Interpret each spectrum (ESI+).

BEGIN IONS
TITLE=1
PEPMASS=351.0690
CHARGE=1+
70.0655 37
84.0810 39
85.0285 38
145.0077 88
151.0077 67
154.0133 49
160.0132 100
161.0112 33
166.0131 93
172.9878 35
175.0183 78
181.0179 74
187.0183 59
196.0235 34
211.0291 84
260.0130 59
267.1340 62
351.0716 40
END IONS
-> By mass alone: 154.0133 C6H4NO4+, 85.0285 C4H5O2+, 84.0810 C5H10N+, 70.0655 C4H8N+. Often a marker: 84.0810 (lysine or pipecolate immonium), 70.0655 (proline immonium); isomers are possible. Elutes at 17 s.

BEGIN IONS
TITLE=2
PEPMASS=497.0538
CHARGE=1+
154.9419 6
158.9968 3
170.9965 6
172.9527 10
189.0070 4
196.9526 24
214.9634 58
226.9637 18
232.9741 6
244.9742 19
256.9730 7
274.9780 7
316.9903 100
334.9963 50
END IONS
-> Reads as inorganic or metal-containing ion. Confidence 0.80. Elutes at 19 s.

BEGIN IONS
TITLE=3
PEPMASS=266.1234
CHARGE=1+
69.0339 4
85.0285 4 C4H5O2+
86.0602 12 C4H8NO+
87.0441 14 C4H7O2+
97.0284 8 C5H5O2+
98.0601 21 C5H8NO+
104.0707 8 C4H10NO2+
116.0707 19 C5H10NO2+
122.0713 4
128.0705 5 C6H10NO2+
170.9965 4
182.0813 15 C9H12NO3+ (loss of CH8O4)
194.0811 6 C10H12NO3+ (loss of H8O4)
212.0919 6 C10H14NO4+ (loss of 3 H2O)
230.1025 26 C10H16NO5+ (loss of 2 H2O)
248.1130 100 C10H18NO6+ (loss of H2O)
249.1164 5
266.1235 14 C10H20NO7+ precursor
END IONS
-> Tentatively 1-[(3-carboxypropyl)amino]-1-deoxy-fructofuranose, O=C(O)CCCNCC1(O)OC(CO)C(O)C1O or a related isomer (C10H19NO7, [M+H]+). Class: Carboxylic acids and derivatives. Confidence 0.51. Elutes at 19 s.
Structure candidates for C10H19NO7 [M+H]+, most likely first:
  1-[(3-carboxypropyl)amino]-1-deoxy-fructofuranose, O=C(O)CCCNCC1(O)OC(CO)C(O)C1O: 0.37
  O=C(O)CCCNCC1(O)OCC(O)C(O)C1O: 0.03
  other: 0.60

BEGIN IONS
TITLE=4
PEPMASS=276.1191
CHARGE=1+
84.0446 8 C4H6NO+
84.0810 11 C5H10N+
85.0285 6 C4H5O2+
86.0966 17 C5H12N+
90.0551 7 C3H8NO2+
97.0285 8 C5H5O2+
113.0710 26 C5H9N2O+
114.0663 7 C4H8N3O+
132.0767 18 C4H10N3O2+
132.1019 7 C6H14NO2+
138.0551 7 C7H8NO2+
170.0561 10 C6H8N3O3+
186.0885 8
212.1281 7
230.1387 27
258.1077 14 C10H16N3O5+ (loss of H2O)
258.1346 18
276.1190 100 C10H18N3O6+ precursor
END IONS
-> Ion formula probably C10H18N3O6+. Confidence 0.63. Elutes at 19 s.

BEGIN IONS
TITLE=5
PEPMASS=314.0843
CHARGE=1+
85.0286 8 C4H5O2+
97.0285 19 C5H5O2+
101.0599 15 C5H9O2+
112.0507 12
124.0393 7 C6H6NO2+
136.0621 15
136.0757 7 C8H10NO+
165.0544 9 C9H9O3+
182.0930 31 C10H14O3+•
223.0540 15
224.0533 10 C8H11NNaO5+ (loss of C3H6O3)
239.0113 9
250.1071 15
268.1193 7
278.1032 11
296.0743 63 C11H15NNaO7+ (loss of H2O)
296.1133 27
314.0849 100 C11H17NNaO8+ precursor
END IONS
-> Tentatively N-Fructosyl pyroglutamate, O=C(O)C1CCC(=O)N1CC1(O)OC(CO)C(O)C1O or a related isomer (C11H17NO8, [M+Na]+). This scan alone may not settle the call. Confidence 0.51. Elutes at 20 s.
Structure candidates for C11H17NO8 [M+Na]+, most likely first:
  N-Fructosyl pyroglutamate, O=C(O)C1CCC(=O)N1CC1(O)OC(CO)C(O)C1O: 0.16
  O=C(O)C1CCC(=O)N1CC1(O)OCC(O)C(O)C1O: 0.08
  other: 0.76

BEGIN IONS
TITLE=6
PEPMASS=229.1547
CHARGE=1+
58.0648 1 C3H8N+
60.0804 3 C3H10N+
70.0646 9 C4H8N+
72.0803 2 C4H10N+
83.0605 2 C4H7N2+
84.0445 3 C4H6NO+
86.0601 1 C4H8NO+
98.0601 2 C5H8NO+
114.0551 1 C5H8NO2+
118.0862 1 C5H12NO2+
124.0757 2 C7H10NO+
142.0864 18 C7H12NO2+ (loss of C4H9NO)
155.9742 1
170.0812 2 C8H12NO3+ (loss of C3H9N)
182.0799 2
183.1128 5 C9H15N2O2+ (loss of C2H6O)
211.1075 2
229.1548 100 C11H21N2O3+ precursor
END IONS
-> Ion C11H21N2O3+, likely [M+H]+ of C11H20N2O3; structure open. Confidence 0.74. Elutes at 20 s.

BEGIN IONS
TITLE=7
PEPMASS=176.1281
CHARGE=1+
55.0548 12 C4H7+
58.0656 15 C3H8N+
60.0449 8 C2H6NO+
70.0655 13 C4H8N+
72.0811 8 C4H10N+
76.0760 11 C3H10NO+
83.0493 6 C5H7O+ (loss of C3H11NO2)
86.0602 10 C4H8NO+ (loss of C4H10O2)
87.0442 5 C4H7O2+ (loss of C4H11NO)
101.0598 35 C5H9O2+ (loss of C3H9NO)
112.0757 6 C6H10NO+ (loss of C2H8O2)
112.1122 20 C7H14N+ (loss of CH2O2 + H2O)
116.0707 6 C5H10NO2+ (loss of C3H8O)
130.0863 5 C6H12NO2+ (loss of C2H6O)
130.1227 5 C7H16NO+ (loss of CH2O2)
140.1071 48 C8H14NO+ (loss of 2 H2O)
158.1177 17 C8H16NO2+ (loss of H2O)
176.1283 100 C8H18NO3+ precursor
END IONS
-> [M+H]+ of C8H17NO3; best candidate, uncertain: 5-(2-hydroxypropylamino)pentanoic acid, CC(O)CNCCCCC(=O)O. Confidence 0.59. Elutes at 20 s.
Structure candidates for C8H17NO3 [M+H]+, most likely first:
  5-(2-hydroxypropylamino)pentanoic acid, CC(O)CNCCCCC(=O)O: 0.59
  5-(3-hydroxypropylamino)pentanoic acid, O=C(O)CCCCNCCCO: 0.09
  other: 0.32

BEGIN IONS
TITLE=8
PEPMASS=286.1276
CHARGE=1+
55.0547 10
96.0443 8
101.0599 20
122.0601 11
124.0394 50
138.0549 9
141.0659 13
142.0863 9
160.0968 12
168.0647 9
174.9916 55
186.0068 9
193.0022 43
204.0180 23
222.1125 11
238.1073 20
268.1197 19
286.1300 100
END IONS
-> Neutral losses: CH2O2 + H2O to 222.1125. By mass alone: 142.0863 C7H12NO2+, 141.0659 C6H9N2O2+, 124.0394 C6H6NO2+, 122.0601 C7H8NO+, 101.0599 C5H9O2+, 55.0547 C4H7+. Elutes at 21 s.

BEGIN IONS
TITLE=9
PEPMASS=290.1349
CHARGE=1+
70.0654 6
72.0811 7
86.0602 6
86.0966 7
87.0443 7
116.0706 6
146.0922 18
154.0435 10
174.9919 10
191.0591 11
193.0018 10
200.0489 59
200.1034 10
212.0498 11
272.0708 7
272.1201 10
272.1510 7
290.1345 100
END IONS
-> Ion formula C11H20N3O6+; adduct and structure open. This scan alone may not settle the call. Elutes at 22 s.

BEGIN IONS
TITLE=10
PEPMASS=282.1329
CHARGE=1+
55.0548 13 C4H7+
69.0338 2
70.0655 8 C4H8N+
83.0492 7 C5H7O+
85.0283 4 C4H5O2+
101.0599 26 C5H9O2+
108.0444 2
121.0650 3 C8H9O+
136.0619 62
150.0776 6
152.0710 7 C8H10NO2+
164.0709 12 C9H10NO2+
182.0814 38 C9H12NO3+
193.0484 3
250.1297 4
264.1230 5 C14H18NO4+ (loss of H2O)
282.1326 100 C14H20NO5+ precursor
END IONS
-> Ion formula probably C14H20NO5+. This ion alone may not settle the call. Confidence 0.75. Elutes at 24 s.

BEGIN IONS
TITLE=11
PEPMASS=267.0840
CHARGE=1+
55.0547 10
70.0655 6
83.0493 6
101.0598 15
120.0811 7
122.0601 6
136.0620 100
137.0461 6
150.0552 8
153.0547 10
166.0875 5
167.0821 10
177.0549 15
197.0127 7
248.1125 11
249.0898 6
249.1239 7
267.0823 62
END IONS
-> Tentative formulas, best first: C9H11N6O4+ 0.10. By mass alone: 153.0547 C8H9O3+, 136.0620 C5H6N5+, 122.0601 C7H8NO+, 120.0811 C8H10N+, 101.0598 C5H9O2+, 83.0493 C5H7O+, 70.0655 C4H8N+, 55.0547 C4H7+. Often a marker: 136.0620 (protonated adenine); isomers are possible. Elutes at 24 s.

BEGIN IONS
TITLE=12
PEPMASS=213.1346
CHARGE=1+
55.0549 6 C4H7+
70.0655 42 C4H8N+
87.0441 11 C4H7O2+
101.0597 8 C5H9O2+
112.0395 9 C5H6NO2+
112.0870 21 C5H10N3+
113.0823 9 C4H9N4+
114.0667 6 C4H8N3O+ (loss of C5H9NO)
150.1035 9 C8H12N3+ (loss of CH5NO2)
166.0872 6
173.0126 13
185.1043 7 C7H13N4O2+ (loss of C2H4)
186.0882 9
191.0221 11
195.0789 7
195.1266 11
196.1105 17
213.1360 100 C9H17N4O2+ precursor
END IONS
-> Ion C9H17N4O2+, likely [M+H]+ of C9H16N4O2; structure open. Class: Carboxylic acids and derivatives. Confidence 0.79. Elutes at 25 s.

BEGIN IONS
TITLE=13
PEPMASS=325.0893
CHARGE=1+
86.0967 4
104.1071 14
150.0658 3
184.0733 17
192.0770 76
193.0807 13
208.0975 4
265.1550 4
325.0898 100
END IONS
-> Ion formula probably C13H18NaO8+. This scan alone may not settle the call. Elutes at 26 s.

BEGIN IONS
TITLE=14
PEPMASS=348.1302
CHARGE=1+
84.0808 6 C5H10N+
86.0965 21 C5H12N+
123.0441 6 C7H7O2+
140.0708 3 C7H10NO2+
173.1281 10
176.0820 17 C9H10N3O+
177.0179 3 C9H5O4+
187.1443 15
188.0820 17 C10H10N3O+
203.0932 20 C10H11N4O+
214.0611 19 C11H8N3O2+
215.1396 4
216.0892 28
231.0876 8 C11H11N4O2+
259.0836 12 C12H11N4O3+ (loss of C3H7NO2)
277.0916 9
303.1090 59 C14H15N4O4+ (loss of CH3NO)
348.1296 100 C15H18N5O5+ precursor
END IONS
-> Tentatively Kinetin Riboside, OCC1OC(n2cnc3c(NCc4ccco4)ncnc32)C(O)C1O or a related isomer (C15H17N5O5, [M+H]+). Confidence 0.69. Elutes at 26 s.
Structure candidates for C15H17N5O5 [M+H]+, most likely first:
  Kinetin Riboside, OCC1OC(n2cnc3c(NCc4ccco4)ncnc32)C(O)C1O: 0.28
  other: 0.72

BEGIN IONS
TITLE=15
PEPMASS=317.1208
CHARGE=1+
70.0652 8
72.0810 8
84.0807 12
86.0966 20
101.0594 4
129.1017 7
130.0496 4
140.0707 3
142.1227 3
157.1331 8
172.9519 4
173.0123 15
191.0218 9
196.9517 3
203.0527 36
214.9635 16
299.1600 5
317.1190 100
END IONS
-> By mass alone: 142.1227 C8H16NO+, 140.0707 C7H10NO2+, 130.0496 C5H8NO3+, 86.0966 C5H12N+, 84.0807 C5H10N+, 72.0810 C4H10N+, 70.0652 C4H8N+. Often a marker: 86.0966 (leucine or isoleucine immonium), 84.0807 (lysine or pipecolate immonium), 70.0652 (proline immonium); isomers are possible. Elutes at 26 s.

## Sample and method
Species: Homo sapiens
Acquired on: Q Exactive
Preparation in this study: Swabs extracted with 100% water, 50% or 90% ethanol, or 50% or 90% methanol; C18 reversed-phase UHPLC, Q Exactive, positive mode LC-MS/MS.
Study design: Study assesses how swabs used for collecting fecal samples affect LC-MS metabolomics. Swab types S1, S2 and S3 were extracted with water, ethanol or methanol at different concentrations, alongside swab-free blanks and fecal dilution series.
Extract: 90% ethanol
Method: C18 RP-UHPLC Q Exactive positive
Swab type: S3
Material: feces
Title: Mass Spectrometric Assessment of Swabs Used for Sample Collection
